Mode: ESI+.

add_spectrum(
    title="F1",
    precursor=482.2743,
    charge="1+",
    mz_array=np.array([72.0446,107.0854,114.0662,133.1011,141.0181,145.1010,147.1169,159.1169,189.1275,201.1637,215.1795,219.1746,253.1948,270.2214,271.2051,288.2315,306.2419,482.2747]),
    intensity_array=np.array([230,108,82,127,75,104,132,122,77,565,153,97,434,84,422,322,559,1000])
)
Likely formula C25H39NO8 ([M+H]+, ion C25H40NO8+). Elutes at 183 s.
Assigned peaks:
  72.0446 C3H6NO+
  107.0854 C8H11+
  133.1011 C10H13+
  141.0181 C6H5O4+
  145.1010 C11H13+
  147.1169 C11H15+
  159.1169 C12H15+
  189.1275 C13H17O+
  201.1637 C15H21+
  215.1795 C16H23+
  219.1746 C15H23O+
  253.1948 C19H25+
  270.2214 C19H28N+
  271.2051 C19H27O+
  288.2315 C19H30NO+
  306.2419 C19H32NO2+
  482.2747 precursor

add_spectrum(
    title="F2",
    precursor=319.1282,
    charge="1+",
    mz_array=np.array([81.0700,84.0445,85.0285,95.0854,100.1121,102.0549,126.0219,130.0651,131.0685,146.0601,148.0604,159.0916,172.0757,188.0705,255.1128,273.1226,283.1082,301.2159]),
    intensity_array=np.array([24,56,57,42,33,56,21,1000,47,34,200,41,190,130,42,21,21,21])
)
Likely 2-[3-(1H-indol-3-yl)propanoylamino]pentanedioic acid, O=C(O)CCC(NC(=O)CCc1c[nH]c2ccccc12)C(=O)O (C16H18N2O5, [M+H]+). Elutes at 183 s.
Assigned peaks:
  84.0445 C4H6NO+
  85.0285 C4H5O2+
  95.0854 C7H11+
  102.0549 C4H8NO2+
  130.0651 C9H8N+ indolylmethyl (quinolinium)
  148.0604 C5H10NO4+ (piece *NC(CCC(=O)O)C(=O)O)
  159.0916 C10H11N2+
  172.0757 C11H10NO+ (piece *C(=O)CCc1c[nH]c2ccccc12)
  188.0705 C11H10NO2+
  255.1128 C15H15N2O2+ loss of CH2O2 + H2O
Ranked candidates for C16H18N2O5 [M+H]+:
  2-[3-(1H-indol-3-yl)propanoylamino]pentanedioic acid, O=C(O)CCC(NC(=O)CCc1c[nH]c2ccccc12)C(=O)O 0.73
  2-(3-indol-1-ylpropanoylamino)pentanedioic acid, O=C(O)CCC(NC(=O)CCn1ccc2ccccc21)C(=O)O 0.04
  not listed 0.23

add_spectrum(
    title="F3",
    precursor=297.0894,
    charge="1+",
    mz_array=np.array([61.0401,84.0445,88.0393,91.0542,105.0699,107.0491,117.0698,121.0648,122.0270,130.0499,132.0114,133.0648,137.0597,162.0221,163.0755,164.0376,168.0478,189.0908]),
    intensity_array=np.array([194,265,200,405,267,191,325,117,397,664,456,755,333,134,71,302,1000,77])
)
Mass differences fit C5H7NO3 to 168.0478. Fragments with one fitting formula: 130.0499 C5H8NO3+, 121.0648 C8H9O+, 117.0698 C9H9+, 107.0491 C7H7O+, 105.0699 C8H9+, 91.0542 C7H7+, 88.0393 C3H6NO2+, 84.0445 C4H6NO+. Commonly read as 91.0542 (benzyl or tropylium), 84.0445 (glutamate or glutamine fragment), though other structures fit. Tentative formulas, best first: C13H17N2O4S+, score 0.36. Elutes at 183 s.

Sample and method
Source: Homo sapiens
Mass spectrometer: Q Exactive
Study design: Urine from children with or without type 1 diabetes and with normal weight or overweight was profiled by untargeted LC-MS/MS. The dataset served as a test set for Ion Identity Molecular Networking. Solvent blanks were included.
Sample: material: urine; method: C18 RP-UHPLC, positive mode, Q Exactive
Dataset: IIN - Seed Urine Data
Keywords: Urine, Diabetes, Human
